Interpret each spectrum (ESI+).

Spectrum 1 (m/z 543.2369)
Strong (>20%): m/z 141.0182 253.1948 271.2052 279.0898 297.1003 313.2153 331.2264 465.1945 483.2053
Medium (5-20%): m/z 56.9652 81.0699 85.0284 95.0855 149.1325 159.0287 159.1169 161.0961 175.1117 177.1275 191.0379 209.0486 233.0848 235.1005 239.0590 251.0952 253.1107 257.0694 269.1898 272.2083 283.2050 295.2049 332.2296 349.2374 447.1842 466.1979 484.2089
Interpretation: Fragments with one fitting formula: 159.1169 C12H15+, 149.1325 C11H17+, 95.0855 C7H11+, 85.0284 C4H5O2+, 81.0699 C6H9+. Formula candidates: C25H39N2O9S+ 0.27. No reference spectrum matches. Elutes at 3.7 min.

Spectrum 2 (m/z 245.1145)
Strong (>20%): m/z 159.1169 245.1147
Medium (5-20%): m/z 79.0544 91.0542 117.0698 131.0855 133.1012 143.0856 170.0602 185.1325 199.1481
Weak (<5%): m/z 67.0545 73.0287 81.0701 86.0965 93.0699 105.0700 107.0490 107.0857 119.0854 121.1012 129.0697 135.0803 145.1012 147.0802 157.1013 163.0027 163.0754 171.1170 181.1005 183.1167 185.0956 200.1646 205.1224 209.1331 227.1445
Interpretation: Fragments with one fitting formula: 159.1169 C12H15+, 145.1012 C11H13+, 135.0803 C9H11O+, 133.1012 C10H13+, 131.0855 C10H11+, 121.1012 C9H13+, 119.0854 C9H11+, 117.0698 C9H9+, 107.0857 C8H11+, 107.0490 C7H7O+, 105.0700 C8H9+, 93.0699 C7H9+, 91.0542 C7H7+, 86.0965 C5H12N+, 81.0701 C6H9+, 79.0544 C6H7+, 73.0287 C3H5O2+, 67.0545 C5H7+. Often a marker: 91.0542 (benzyl or tropylium); isomers are possible. Formula: undetermined. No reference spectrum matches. Elutes at 3.7 min.

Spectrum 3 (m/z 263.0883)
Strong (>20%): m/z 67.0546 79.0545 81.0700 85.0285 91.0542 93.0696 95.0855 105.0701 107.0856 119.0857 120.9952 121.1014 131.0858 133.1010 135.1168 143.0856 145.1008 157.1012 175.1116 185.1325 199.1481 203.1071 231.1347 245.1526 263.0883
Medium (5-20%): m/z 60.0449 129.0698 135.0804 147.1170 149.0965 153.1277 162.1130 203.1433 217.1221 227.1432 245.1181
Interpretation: Ion formula probably C12H16NaO5+. Elutes at 3.8 min.
Peak formulas, by exact mass: 263.0883 precursor; 149.0965 C10H13O+ loss of C2H3NaO4; 145.1008 C11H13+ loss of CH3NaO5; 143.0856 C11H11+ loss of CH5NaO5; 135.1168 C10H15+ loss of C2HNaO5; 135.0804 C9H11O+ loss of C3H5NaO4; 133.1010 C10H13+ loss of C2H3NaO5; 131.0858 C10H11+ loss of C2H5NaO5; 129.0698 C10H9+ loss of C2H7NaO5; 121.1014 C9H13+ loss of C3H3NaO5; 119.0857 C9H11+ loss of C3H5NaO5; 107.0856 C8H11+ loss of C4H5NaO5; 105.0701 C8H9+ loss of C4H7NaO5; 95.0855 C7H11+ loss of C5H5NaO5; 93.0696 C7H9+ loss of C5H7NaO5; 91.0542 C7H7+ loss of C5H9NaO5; 85.0285 C4H5O2+ loss of C8H11NaO3; 81.0700 C6H9+ loss of C6H7NaO5; 79.0545 C6H7+ loss of C6H9NaO5; 67.0546 C5H7+ loss of C7H9NaO5

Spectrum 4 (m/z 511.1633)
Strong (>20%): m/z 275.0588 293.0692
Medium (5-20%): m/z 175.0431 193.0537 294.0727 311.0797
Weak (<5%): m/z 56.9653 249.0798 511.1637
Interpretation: Formula candidates: C24H33O8P2+ 0.17. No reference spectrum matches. Elutes at 3.8 min.

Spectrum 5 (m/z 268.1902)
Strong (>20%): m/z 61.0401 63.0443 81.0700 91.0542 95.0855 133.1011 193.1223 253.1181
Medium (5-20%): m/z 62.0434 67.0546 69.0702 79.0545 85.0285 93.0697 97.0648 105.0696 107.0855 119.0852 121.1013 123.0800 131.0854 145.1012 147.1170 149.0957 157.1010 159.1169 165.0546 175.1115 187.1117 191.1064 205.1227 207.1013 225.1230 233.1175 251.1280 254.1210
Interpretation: C15H26NO3+; most likely C15H22O3 as [M+NH4]+. No structure assigned. Elutes at 3.7 min.
Peak formulas, by exact mass: 205.1227 C13H17O2+ loss of C2H9NO; 193.1223 C12H17O2+ loss of C3H9NO; 191.1064 C12H15O2+ loss of C3H11NO; 187.1117 C13H15O+ loss of C2H11NO2; 175.1115 C12H15O+ loss of C3H11NO2; 159.1169 C12H15+ loss of C3H11NO3; 157.1010 C12H13+ loss of C3H13NO3; 149.0957 C10H13O+ loss of C5H13NO2; 147.1170 C11H15+ loss of C4H11NO3; 145.1012 C11H13+ loss of C4H13NO3; 133.1011 C10H13+ loss of C5H13NO3; 131.0854 C10H11+ loss of C5H15NO3; 123.0800 C8H11O+ loss of C7H15NO2; 121.1013 C9H13+ loss of C6H13NO3; 119.0852 C9H11+ loss of C6H15NO3; 107.0855 C8H11+ loss of C7H15NO3; 105.0696 C8H9+ loss of C7H17NO3; 97.0648 C6H9O+ loss of C9H17NO2; 95.0855 C7H11+ loss of C8H15NO3; 93.0697 C7H9+ loss of C8H17NO3; 91.0542 C7H7+ loss of C8H19NO3; 85.0285 C4H5O2+ loss of C11H21NO; 81.0700 C6H9+ loss of C9H17NO3; 79.0545 C6H7+ loss of C9H19NO3; 69.0702 C5H9+ loss of C10H17NO3; 67.0546 C5H7+

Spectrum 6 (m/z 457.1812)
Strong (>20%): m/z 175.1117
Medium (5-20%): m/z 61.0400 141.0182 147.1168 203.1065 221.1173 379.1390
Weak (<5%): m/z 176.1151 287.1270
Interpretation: Formula candidates: C20H29N2O10+ 0.70. The first would be C20H28N2O10 as [M+H]+. If C20H29N2O10+: main product ions: 379.1390 C19H23O8+, 221.1173 C13H17O3+, 203.1065 C13H15O2+, 175.1117 C12H15O+, 147.1168 C11H15+, 141.0182 C6H5O4+. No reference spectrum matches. Elutes at 3.7 min.

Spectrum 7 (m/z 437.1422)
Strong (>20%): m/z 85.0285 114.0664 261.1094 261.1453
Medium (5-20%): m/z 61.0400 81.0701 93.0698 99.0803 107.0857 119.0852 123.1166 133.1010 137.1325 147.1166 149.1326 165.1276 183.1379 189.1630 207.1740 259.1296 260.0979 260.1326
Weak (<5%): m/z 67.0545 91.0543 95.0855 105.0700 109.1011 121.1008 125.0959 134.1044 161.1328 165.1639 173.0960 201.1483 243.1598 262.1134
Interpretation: Neutral losses: C6H8O6 to 261.1094. Fragments with one fitting formula: 165.1276 C11H17O+, 149.1326 C11H17+, 147.1166 C11H15+, 137.1325 C10H17+, 133.1010 C10H13+, 123.1166 C9H15+, 119.0852 C9H11+, 107.0857 C8H11+, 99.0803 C6H11O+, 93.0698 C7H9+, 85.0285 C4H5O2+, 81.0701 C6H9+. Formula candidates: C15H26N4O9P+ 0.29. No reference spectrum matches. Elutes at 3.6 min.

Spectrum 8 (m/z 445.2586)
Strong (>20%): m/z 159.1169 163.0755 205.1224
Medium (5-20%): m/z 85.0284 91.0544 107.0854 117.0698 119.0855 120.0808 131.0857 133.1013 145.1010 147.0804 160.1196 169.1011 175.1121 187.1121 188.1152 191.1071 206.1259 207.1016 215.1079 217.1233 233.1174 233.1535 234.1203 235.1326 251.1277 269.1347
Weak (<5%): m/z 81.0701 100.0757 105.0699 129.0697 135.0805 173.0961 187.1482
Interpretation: Ion formula probably C26H37O6+. This ion alone may not settle the call. Elutes at 3.7 min.
Peak formulas, by exact mass: 251.1277 C14H19O4+ loss of C12H18O2; 235.1326 C14H19O3+; 233.1535 C15H21O2+; 233.1174 C14H17O3+; 207.1016 C12H15O3+; 205.1224 C13H17O2+; 191.1071 C12H15O2+; 187.1121 C13H15O+; 175.1121 C12H15O+; 173.0961 C12H13O+; 169.1011 C13H13+; 163.0755 C10H11O2+; 159.1169 C12H15+; 147.0804 C10H11O+; 145.1010 C11H13+; 135.0805 C9H11O+; 133.1013 C10H13+; 131.0857 C10H11+; 119.0855 C9H11+; 117.0698 C9H9+; 107.0854 C8H11+; 105.0699 C8H9+; 91.0544 C7H7+; 85.0284 C4H5O2+; 81.0701 C6H9+

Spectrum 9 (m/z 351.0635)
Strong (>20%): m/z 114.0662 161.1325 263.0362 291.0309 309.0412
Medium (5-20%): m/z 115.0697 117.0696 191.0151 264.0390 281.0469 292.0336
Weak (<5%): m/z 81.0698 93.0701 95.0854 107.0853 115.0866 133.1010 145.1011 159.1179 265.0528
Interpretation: Fragments with one fitting formula: 117.0696 C9H9+, 114.0662 C4H8N3O+. Formula: undetermined. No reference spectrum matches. Elutes at 3.8 min.

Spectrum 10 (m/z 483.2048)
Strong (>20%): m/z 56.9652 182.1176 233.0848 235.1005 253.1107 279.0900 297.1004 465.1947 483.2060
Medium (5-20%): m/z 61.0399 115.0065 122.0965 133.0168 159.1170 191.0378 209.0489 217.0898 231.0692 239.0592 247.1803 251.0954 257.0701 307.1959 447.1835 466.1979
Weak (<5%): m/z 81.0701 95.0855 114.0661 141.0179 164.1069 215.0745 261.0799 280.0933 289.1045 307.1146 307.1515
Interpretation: Neutral losses: H2O to 465.1947, 2 H2O to 447.1835. Fragments with one fitting formula: 159.1170 C12H15+, 122.0965 C8H12N+. Formula candidates: C25H31N4O4S+ 0.18. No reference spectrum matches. Elutes at 3.7 min.

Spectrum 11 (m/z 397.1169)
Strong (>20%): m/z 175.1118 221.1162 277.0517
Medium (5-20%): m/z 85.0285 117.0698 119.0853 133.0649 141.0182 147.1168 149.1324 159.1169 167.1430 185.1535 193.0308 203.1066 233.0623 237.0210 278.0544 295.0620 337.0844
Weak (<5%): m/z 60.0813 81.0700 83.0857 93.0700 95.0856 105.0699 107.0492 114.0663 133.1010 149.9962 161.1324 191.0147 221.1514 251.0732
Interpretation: Formula candidates: C16H21N4O6S+ 0.53. The first would be C16H20N4O6S as [M+H]+. If C16H21N4O6S+: fragments: 337.0844 C15H17N2O5S+, 251.0732 C13H15O3S+, 237.0210 C11H9O4S+, 233.0623 C13H13O2S+, 221.1162 C13H17O3+, 203.1066 C13H15O2+, 193.0308 C10H9O2S+, 175.1118 C12H15O+, 159.1169 C12H15+, 149.1324 C11H17+, 147.1168 C11H15+, 141.0182 C6H5O4+, 133.0649 C9H9O+, 119.0853 C9H11+, 117.0698 C9H9+, 114.0663 C4H8N3O+, 105.0699 C8H9+, 93.0700 C7H9+, 85.0285 C4H5O2+, 81.0700 C6H9+. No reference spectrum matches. Elutes at 3.7 min.

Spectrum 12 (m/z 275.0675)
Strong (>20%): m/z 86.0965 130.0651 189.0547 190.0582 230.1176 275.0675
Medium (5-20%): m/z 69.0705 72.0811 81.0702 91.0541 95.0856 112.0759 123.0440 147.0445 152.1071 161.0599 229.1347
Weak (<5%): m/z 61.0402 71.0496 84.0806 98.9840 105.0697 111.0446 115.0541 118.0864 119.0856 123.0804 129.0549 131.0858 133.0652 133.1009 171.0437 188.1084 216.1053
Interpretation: Fragments with one fitting formula: 130.0651 C9H8N+, 123.0440 C7H7O2+, 95.0856 C7H11+, 91.0541 C7H7+, 81.0702 C6H9+, 72.0811 C4H10N+, 69.0705 C5H9+. Often a marker: 130.0651 (indole methylene), 91.0541 (benzyl or tropylium); isomers are possible. Formula: undetermined. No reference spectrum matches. Elutes at 3.8 min.

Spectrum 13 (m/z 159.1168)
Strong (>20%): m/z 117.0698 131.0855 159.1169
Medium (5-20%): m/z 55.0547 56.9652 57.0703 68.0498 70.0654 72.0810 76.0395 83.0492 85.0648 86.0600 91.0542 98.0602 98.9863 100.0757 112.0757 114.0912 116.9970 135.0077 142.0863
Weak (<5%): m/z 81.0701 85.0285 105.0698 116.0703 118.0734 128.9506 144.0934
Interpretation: Composition C12H15+; not identified further. A better scan would help confirm this. Elutes at 3.5 min.
Ranked candidates for C12H16O [M+H-H2O]+: 5% 2,2,3-trimethyl-1,3-dihydroinden-1-ol, CC1c2ccccc2C(O)C1(C)C; 4% 4,4-dimethyl-2,3-dihydro-1H-naphthalen-1-ol, CC1(C)CCC(O)c2ccccc21; 4% 7-methyl-6,7,8,9-tetrahydro-5H-benzo[7]annulen-5-ol, CC1CCc2ccccc2C(O)C1; 3% 1,2-dimethyl-3,4-dihydro-2H-naphthalen-1-ol, CC1CCc2ccccc2C1(C)O; 84% other
Peak formulas, by exact mass: 159.1169 precursor; 131.0855 C10H11+ loss of C2H4; 117.0698 C9H9+ loss of C3H6; 105.0698 C8H9+ loss of C4H6; 91.0542 C7H7+ loss of C5H8; 57.0703 C4H9+ loss of C8H6; 55.0547 C4H7+ loss of C8H8

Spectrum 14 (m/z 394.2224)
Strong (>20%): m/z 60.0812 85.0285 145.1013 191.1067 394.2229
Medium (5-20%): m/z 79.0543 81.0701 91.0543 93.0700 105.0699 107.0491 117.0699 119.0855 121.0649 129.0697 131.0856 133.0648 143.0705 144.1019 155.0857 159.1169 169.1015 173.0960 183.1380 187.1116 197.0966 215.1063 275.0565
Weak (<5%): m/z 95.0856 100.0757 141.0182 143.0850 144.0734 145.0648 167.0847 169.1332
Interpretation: C21H32NO6+; most likely C21H31NO6 as [M+H]+. No structure assigned. Elutes at 3.7 min.
Peak formulas, by exact mass: 394.2229 precursor; 215.1063 C14H15O2+ loss of C7H17NO4; 197.0966 C14H13O+ loss of C7H19NO5; 191.1067 C12H15O2+; 187.1116 C13H15O+; 183.1380 C11H19O2+; 173.0960 C12H13O+; 169.1015 C13H13+; 167.0847 C13H11+; 159.1169 C12H15+; 155.0857 C12H11+; 145.1013 C11H13+; 145.0648 C10H9O+; 144.1019 C7H14NO2+; 143.0850 C11H11+; 143.0705 C7H11O3+; 141.0182 C6H5O4+; 133.0648 C9H9O+; 131.0856 C10H11+; 129.0697 C10H9+; 121.0649 C8H9O+; 119.0855 C9H11+; 117.0699 C9H9+; 107.0491 C7H7O+; 105.0699 C8H9+; 100.0757 C5H10NO+; 95.0856 C7H11+; 93.0700 C7H9+; 91.0543 C7H7+; 85.0285 C4H5O2+; 81.0701 C6H9+; 79.0543 C6H7+; 60.0812 C3H10N+

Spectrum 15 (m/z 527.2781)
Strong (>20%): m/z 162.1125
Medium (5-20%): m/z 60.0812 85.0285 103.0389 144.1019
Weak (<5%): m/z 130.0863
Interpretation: Formula candidates: C26H43N2O7S+ 0.51. If C26H43N2O7S+: assigned ions: 162.1125 C7H16NO3+, 144.1019 C7H14NO2+, 130.0863 C6H12NO2+, 103.0389 C4H7O3+, 85.0285 C4H5O2+, 60.0812 C3H10N+. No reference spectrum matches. Elutes at 3.7 min.

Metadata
Sample origin: Homo sapiens
Instrument: Q Exactive
Method: C18 RP-UHPLC, positive mode, Q Exactive
Material: urine
Project: IIN - Seed Urine Data
Accession: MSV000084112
